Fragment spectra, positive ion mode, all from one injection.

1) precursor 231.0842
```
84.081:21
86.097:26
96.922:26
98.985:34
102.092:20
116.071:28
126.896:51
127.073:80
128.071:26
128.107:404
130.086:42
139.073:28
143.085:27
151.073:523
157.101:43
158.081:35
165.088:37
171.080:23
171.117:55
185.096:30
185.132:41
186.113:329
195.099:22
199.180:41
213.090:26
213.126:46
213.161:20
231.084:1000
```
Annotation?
Fragments with one fitting formula: 171.117 C13H15+, 158.081 C7H12NO3+, 157.101 C12H13+, 143.085 C11H11+. No formula scored well. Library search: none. RT = 1.0 min

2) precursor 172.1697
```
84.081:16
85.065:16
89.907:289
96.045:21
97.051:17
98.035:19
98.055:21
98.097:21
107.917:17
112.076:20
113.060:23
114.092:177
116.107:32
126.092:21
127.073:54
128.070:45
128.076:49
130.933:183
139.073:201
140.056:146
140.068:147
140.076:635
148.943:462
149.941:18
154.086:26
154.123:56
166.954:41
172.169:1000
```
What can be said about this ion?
Tentative composition C10H22NO+. This scan alone may not settle the call. Some main peaks are unassigned, so the spectrum may be mixed. RT = 1.0 min

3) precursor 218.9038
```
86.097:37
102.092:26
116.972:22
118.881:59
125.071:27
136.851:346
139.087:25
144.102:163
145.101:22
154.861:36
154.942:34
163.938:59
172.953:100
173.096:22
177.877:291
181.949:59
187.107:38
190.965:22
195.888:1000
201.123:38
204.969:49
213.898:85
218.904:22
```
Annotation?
Reads as inorganic or metal-containing ion. Confidence 0.80. RT = 1.0 min

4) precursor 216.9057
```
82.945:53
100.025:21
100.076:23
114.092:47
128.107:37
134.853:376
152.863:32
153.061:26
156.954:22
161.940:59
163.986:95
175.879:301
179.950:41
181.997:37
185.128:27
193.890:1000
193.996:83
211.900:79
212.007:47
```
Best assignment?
Reads as inorganic or metal-containing ion. Confidence 0.80. RT = 1.0 min

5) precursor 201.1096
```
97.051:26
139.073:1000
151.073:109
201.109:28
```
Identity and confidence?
Tentative composition C6H13N6O2+. This scan alone may not settle the call. Confidence 0.77. RT = 1.1 min.
Chance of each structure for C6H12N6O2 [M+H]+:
  COCNc1nc(N)nc(NCO)n1 30%
  other 70%

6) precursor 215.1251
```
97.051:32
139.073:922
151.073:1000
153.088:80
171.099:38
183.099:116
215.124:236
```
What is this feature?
[M+H]+ of C7H14N6O2; a weak lead is 2-N,4-N-bis(methoxymethyl)-1,3,5-triazine-2,4,6-triamine, COCNc1nc(N)nc(NCOC)n1 or something close to it. Confidence 0.51. RT = 1.1 min.
Fragment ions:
  m/z 215.124 precursor
  m/z 183.099 C6H11N6O+ (loss of CH4O)
Chance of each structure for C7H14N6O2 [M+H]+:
  2-N,2-N-bis(methoxymethyl)-1,3,5-triazine-2,4,6-triamine, COCN(COC)c1nc(N)nc(N)n1 30%
  2-N,4-N-bis(methoxymethyl)-1,3,5-triazine-2,4,6-triamine, COCNc1nc(N)nc(NCOC)n1 30%
  other 40%

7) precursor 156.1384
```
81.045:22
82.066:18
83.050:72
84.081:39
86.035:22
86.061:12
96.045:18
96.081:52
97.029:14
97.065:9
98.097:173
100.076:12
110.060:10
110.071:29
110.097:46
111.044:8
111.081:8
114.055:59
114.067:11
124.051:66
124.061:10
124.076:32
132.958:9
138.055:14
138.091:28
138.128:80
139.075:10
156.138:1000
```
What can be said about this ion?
Likely formula C9H17NO ([M+H]+, ion C9H18NO+). Confidence 0.81. RT = 1.1 min.
Fragment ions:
  m/z 156.138 precursor
  m/z 138.128 C9H16N+ (loss of H2O)
  m/z 111.081 C7H11O+ (loss of C2H7N)
  m/z 110.097 C7H12N+ (loss of C2H6O)
  m/z 100.076 C5H10NO+ (loss of C4H8)
  m/z 98.097 C6H12N+ (loss of C3H6O)
  m/z 97.065 C6H9O+ (loss of C3H9N)
  m/z 96.081 C6H10N+ (loss of C3H8O)
  m/z 86.061 C4H8NO+ (loss of C5H10)
  m/z 84.081 C5H10N+ (loss of C4H8O)
  m/z 83.050 C5H7O+ (loss of C4H11N)
  m/z 82.066 C5H8N+ (loss of C4H10O)

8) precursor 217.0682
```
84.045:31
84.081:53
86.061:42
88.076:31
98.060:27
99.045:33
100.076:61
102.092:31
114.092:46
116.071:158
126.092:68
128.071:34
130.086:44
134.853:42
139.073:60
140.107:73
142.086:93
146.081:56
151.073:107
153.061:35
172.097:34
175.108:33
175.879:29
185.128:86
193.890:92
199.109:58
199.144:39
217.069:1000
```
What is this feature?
Fragments with one fitting formula: 98.060 C5H8NO+, 86.061 C4H8NO+. No formula scored well. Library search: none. RT = 1.1 min

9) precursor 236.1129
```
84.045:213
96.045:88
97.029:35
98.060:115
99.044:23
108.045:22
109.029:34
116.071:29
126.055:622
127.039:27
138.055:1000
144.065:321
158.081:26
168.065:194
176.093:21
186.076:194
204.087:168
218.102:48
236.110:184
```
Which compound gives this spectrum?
Likely Methyl 2-acetamido-2-deoxy-glucopyranoside, COC1OC(CO)C(O)C(O)C1NC(C)=O or a close isomer (C9H17NO6, [M+H]+). Class: Organooxygen compounds. Confidence 0.78. RT = 1.1 min.
Fragment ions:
  m/z 218.102 C9H16NO5+ (loss of H2O)
  m/z 204.087 C8H14NO5+ (loss of CH4O)
  m/z 186.076 C8H12NO4+ (loss of CH6O2)
  m/z 168.065 C8H10NO3+ (loss of CH8O3)
  m/z 144.065 C6H10NO3+ (loss of C3H8O3)
  m/z 138.055 C7H8NO2+ (loss of C2H10O4)
  m/z 126.055 C6H8NO2+
  m/z 98.060 C5H8NO+
  m/z 96.045 C5H6NO+
  m/z 84.045 C4H6NO+

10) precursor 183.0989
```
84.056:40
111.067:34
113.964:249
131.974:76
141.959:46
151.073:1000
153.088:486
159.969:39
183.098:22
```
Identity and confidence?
Tentative composition C6H11N6O+. Another ion of the same compound would help confirm this. Confidence 0.68. RT = 1.1 min.
Fragment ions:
  m/z 183.098 precursor
  m/z 84.056 C3H6N3+ (loss of C3H5N3O)

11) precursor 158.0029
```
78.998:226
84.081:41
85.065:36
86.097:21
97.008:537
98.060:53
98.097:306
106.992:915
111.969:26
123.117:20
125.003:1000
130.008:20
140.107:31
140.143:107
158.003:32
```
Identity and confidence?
No formula scored well. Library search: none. RT = 1.2 min

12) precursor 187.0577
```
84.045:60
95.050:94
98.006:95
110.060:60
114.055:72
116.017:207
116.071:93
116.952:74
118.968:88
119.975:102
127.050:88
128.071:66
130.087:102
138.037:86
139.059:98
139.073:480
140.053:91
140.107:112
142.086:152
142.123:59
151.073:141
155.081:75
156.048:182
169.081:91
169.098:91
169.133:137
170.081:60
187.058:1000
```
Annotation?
Fragments with one fitting formula: 127.050 C5H7N2O2+, 114.055 C5H8NO2+, 110.060 C6H8NO+. No formula scored well. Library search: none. RT = 1.2 min

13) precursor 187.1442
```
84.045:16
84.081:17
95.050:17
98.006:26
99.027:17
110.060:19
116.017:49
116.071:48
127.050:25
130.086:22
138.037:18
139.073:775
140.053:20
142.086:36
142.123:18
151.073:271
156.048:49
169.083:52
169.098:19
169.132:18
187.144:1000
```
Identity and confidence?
Tentative composition C9H19N2O2+. This scan alone may not settle the call. RT = 1.3 min

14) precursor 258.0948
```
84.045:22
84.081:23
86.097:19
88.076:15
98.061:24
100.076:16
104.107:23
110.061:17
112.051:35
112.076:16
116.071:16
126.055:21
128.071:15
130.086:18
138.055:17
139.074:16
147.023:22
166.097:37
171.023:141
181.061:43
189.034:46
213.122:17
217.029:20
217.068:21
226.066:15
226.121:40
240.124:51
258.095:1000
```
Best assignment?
The ion is C9H17NNaO6+. Another ion of the same compound would help confirm this. RT = 1.3 min

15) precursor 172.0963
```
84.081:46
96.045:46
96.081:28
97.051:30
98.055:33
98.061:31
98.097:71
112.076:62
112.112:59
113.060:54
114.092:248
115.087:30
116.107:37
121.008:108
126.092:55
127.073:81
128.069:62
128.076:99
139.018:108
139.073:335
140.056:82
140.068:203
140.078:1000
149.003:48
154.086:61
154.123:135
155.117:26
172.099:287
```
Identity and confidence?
The ion is C8H14NO3+. This scan alone may not settle the call. RT = 1.3 min

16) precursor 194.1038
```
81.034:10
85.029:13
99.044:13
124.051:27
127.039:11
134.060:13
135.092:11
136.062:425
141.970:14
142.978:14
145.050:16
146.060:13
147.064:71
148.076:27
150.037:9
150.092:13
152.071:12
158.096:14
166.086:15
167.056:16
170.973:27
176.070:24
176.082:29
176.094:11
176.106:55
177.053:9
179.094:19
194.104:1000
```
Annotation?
Likely formula C8H11N5O ([M+H]+, ion C8H12N5O+). This scan alone may not settle the call. Confidence 0.76. RT = 1.4 min.
Fragment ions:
  m/z 194.104 precursor
  m/z 136.062 C5H6N5+ (loss of C3H6O)
  m/z 124.051 C5H6N3O+ (loss of C3H6N2)
Chance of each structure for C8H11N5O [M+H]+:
  CC(O)Cn1cnc2c(N)ncnc21 10%
  other 90%

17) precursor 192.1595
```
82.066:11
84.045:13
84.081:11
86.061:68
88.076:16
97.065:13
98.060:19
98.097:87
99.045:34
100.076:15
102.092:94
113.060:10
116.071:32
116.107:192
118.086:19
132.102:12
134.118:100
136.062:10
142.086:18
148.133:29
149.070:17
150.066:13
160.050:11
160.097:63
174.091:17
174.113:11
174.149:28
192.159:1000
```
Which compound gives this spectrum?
Likely formula C9H21NO3 ([M+H]+, ion C9H22NO3+). Confidence 0.78. RT = 1.4 min.
Fragment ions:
  m/z 192.159 precursor
  m/z 174.149 C9H20NO2+ (loss of H2O)
  m/z 148.133 C7H18NO2+ (loss of C2H4O)
  m/z 134.118 C6H16NO2+ (loss of C3H6O)
  m/z 132.102 C6H14NO2+ (loss of C3H8O)
  m/z 118.086 C5H12NO2+ (loss of C4H10O)
  m/z 116.107 C6H14NO+ (loss of C3H8O2)
  m/z 102.092 C5H12NO+ (loss of C4H10O2)
  m/z 100.076 C5H10NO+ (loss of C4H12O2)
  m/z 99.045 C5H7O2+ (loss of C4H15NO)
  m/z 98.097 C6H12N+ (loss of C3H10O3)
  m/z 98.060 C5H8NO+ (loss of C4H14O2)
  m/z 97.065 C6H9O+ (loss of C3H13NO2)
  m/z 88.076 C4H10NO+
  m/z 86.061 C4H8NO+
  m/z 84.081 C5H10N+
  m/z 84.045 C4H6NO+
  m/z 82.066 C5H8N+

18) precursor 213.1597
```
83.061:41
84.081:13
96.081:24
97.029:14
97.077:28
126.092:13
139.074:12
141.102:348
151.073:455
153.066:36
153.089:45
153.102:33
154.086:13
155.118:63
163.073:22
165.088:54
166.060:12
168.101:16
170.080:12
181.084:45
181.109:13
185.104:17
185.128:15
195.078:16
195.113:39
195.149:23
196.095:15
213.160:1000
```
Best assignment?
The ion is C11H21N2O2+. Another ion of the same compound would help confirm this. RT = 1.4 min

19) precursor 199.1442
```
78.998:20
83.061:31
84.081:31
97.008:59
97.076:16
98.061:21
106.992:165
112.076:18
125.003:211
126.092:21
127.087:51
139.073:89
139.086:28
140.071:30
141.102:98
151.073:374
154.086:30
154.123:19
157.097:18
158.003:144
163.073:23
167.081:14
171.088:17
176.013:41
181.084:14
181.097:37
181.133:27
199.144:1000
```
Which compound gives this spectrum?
Tentative composition C10H19N2O2+. RT = 1.4 min

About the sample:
Source given for the study: environmental samples
Mass spectrometer: Q Exactive
Preparation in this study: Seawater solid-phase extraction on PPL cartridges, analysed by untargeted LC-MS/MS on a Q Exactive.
Extract: PPL solid-phase extraction
Material: coastal sea water DOM
Dataset: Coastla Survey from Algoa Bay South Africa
